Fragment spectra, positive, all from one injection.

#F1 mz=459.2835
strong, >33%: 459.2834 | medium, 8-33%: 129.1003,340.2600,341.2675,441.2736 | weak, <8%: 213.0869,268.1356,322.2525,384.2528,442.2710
Mass differences fit H2O to 441.2736, C2H5NO2 to 384.2528. Eluted at 3.8 min.

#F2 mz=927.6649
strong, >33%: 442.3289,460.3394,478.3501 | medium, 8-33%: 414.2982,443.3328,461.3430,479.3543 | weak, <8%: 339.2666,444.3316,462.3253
Ion formula probably C54H91N2O10+. Another ion of the same compound would help confirm this. Eluted at 5.2 min.
Peak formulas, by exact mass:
  339.2666: C24H35O+
  414.2982: C26H40NO3+
  442.3289: C28H44NO3+
  460.3394: C28H46NO4+
  478.3501: C28H48NO5+

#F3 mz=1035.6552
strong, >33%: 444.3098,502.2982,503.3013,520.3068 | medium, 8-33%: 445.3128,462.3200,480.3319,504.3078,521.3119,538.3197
Ion C56H92N4NaO12+, likely [2M+Na]+ of C28H46N2O6; structure open. Another ion of the same compound would help confirm this. Eluted at 4.9 min.

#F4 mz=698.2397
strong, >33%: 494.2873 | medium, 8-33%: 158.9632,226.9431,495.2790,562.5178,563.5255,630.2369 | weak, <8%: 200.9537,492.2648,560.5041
Not annotated. Eluted at 9.7 min.

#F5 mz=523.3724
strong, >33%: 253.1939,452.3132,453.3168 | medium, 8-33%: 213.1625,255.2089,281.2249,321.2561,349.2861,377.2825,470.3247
Ion formula probably C29H51N2O6+. Eluted at 5.2 min.
Peak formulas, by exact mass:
  213.1625: C16H21+
  253.1939: C19H25+
  255.2089: C19H27+
  281.2249: C21H29+
  377.2825: C27H37O+
  452.3132: C29H42NO3+ (H9NO3 lost)
  470.3247: C29H44NO4+ (2 H2O + NH3 lost)

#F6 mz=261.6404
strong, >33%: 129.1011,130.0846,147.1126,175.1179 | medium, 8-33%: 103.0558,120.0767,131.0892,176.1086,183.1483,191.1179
Unknown. Eluted at 3.8 min.

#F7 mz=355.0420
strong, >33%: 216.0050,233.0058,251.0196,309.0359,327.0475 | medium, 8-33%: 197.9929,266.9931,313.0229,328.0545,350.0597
Mass differences fit CO to 327.0475, CH2O2 to 309.0359. Eluted at 3.5 min.

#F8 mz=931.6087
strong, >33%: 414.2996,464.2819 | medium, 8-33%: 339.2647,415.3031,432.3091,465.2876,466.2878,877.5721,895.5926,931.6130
Ion formula probably C52H87N2O10S+. Another ion of the same compound would help confirm this. Eluted at 7.2 min.
Peak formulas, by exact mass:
  877.5721: C52H81N2O7S+ (3 H2O lost)
  895.5926: C52H83N2O10+ (H4S lost)
  931.6130: C52H87N2O10S+ (precursor)

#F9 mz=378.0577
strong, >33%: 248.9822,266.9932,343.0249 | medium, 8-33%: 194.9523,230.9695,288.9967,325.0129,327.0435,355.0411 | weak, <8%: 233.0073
Ranked ion formulas (unconfirmed): C12H16N3O9S+ (83% of fragment height). Eluted at 3.5 min.

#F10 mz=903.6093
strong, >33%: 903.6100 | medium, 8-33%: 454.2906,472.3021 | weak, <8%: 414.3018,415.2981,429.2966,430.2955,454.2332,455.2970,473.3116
Tentatively CC(CCC(=O)NCC(=O)OC1CCC2(C)C(C1)CC(O)C1C2CCC2(C)C(C(C)CCC(=O)NCC(=O)O)CCC12)C1CCC2C3C(O)CC4CC(O)CCC4(C)C3CCC12C (C52H84N2O9, [M+Na]+). Class: Steroids and steroid derivatives. Another ion of the same compound would help confirm this. Eluted at 7.0 min.

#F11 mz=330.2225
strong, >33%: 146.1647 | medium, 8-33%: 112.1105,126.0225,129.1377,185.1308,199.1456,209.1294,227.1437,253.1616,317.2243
Low-mass fragments fit 146.1647 C7H20N3+, 129.1377 C7H17N2+, 112.1105 C7H14N+. Eluted at 4.0 min.

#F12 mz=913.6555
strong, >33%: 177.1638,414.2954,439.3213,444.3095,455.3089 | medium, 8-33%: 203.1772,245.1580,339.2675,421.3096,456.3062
Ion formula probably C58H89O8+. A better scan would help confirm this. Eluted at 6.8 min.
Peak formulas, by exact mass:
  177.1638: C13H21+
  203.1772: C15H23+
  339.2675: C24H35O+
  421.3096: C29H41O2+

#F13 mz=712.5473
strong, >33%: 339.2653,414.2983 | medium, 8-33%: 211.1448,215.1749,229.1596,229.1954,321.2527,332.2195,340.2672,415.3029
[M+H]+ of C44H73NO6; a weak lead is CCCCCC=CCC=CCCCCCCCC(=O)OC1CCC2(C)C(CCC3C2CC(O)C2(C)C(C(C)CCC(=O)NCC(=O)O)CCC32)C1 or something close to it. Class: Steroids and steroid derivatives. Eluted at 8.8 min.
Peak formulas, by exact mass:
  229.1596: C16H21O+
  229.1954: C17H25+
  332.2195: C20H30NO3+
  339.2653: C24H35O+
  414.2983: C26H40NO3+
Possible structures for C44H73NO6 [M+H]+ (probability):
  0.54 CCCCCC=CCC=CCCCCCCCC(=O)OC1CCC2(C)C(CCC3C2CC(O)C2(C)C(C(C)CCC(=O)NCC(=O)O)CCC32)C1
  0.46 none of these

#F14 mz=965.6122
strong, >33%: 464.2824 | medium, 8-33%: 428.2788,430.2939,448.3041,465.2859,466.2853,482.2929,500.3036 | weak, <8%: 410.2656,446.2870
Ion formula probably C54H93O10S2+. Another ion of the same compound would help confirm this. Eluted at 4.5 min.

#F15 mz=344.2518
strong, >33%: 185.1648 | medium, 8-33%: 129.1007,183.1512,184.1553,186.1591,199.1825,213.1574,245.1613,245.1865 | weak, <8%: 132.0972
Ion formula probably C17H34N3O4+. Eluted at 3.9 min.
Peak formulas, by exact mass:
  129.1007: C6H13N2O+
  185.1648: C10H21N2O+
  186.1591: C9H20N3O+
  213.1574: C11H21N2O2+
  245.1865: C12H25N2O3+ (C5H9NO lost)
Possible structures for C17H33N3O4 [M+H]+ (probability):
  0.23 Val-Ile-Ile, CCC(C)C(NC(=O)C(NC(=O)C(N)C(C)C)C(C)CC)C(=O)O
  0.15 Val-Leu-Ile, CCC(C)C(NC(=O)C(CC(C)C)NC(=O)C(N)C(C)C)C(=O)O
  0.06 Val-Ile-Leu, CCC(C)C(NC(=O)C(N)C(C)C)C(=O)NC(CC(C)C)C(=O)O
  0.56 none of these

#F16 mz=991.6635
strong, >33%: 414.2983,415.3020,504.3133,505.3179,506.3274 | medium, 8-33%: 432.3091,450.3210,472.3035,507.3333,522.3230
Ion formula probably C56H88N8NaO6+. Another ion of the same compound would help confirm this. Eluted at 5.3 min.

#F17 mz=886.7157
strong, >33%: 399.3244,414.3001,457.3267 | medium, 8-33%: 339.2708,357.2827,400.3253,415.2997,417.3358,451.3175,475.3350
Ion formula probably C54H96NO8+. Another ion of the same compound would help confirm this. Eluted at 7.1 min.
Peak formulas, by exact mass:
  399.3244: C27H43O2+
  414.3001: C26H40NO3+
  417.3358: C27H45O3+
  451.3175: C30H43O3+
  457.3267: C29H45O4+
  475.3350: C36H43+

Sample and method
Source given for the study: animalia
Instrument: maXis
Preparation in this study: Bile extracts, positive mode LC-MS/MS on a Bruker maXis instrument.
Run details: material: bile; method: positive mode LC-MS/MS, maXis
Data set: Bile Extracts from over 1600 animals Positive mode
